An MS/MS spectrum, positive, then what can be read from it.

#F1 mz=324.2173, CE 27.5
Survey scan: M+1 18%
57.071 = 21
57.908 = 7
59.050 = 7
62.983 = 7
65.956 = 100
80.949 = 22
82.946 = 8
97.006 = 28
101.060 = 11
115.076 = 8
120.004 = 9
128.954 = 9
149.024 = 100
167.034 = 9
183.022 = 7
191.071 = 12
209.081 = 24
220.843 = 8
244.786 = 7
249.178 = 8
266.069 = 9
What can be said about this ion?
Ion C18H30NO4+, likely [M+NH4]+ of C18H26O4; structure open. Eluted at 5.6 min.

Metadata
Instrument: Thermo Q Exactive Orbitrap
Study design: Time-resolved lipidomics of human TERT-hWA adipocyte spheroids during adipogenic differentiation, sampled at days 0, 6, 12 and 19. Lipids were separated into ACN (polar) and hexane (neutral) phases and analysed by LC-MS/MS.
Run details: run type: blank; method: ACN phase; reversed phase C18; positive mode
Study: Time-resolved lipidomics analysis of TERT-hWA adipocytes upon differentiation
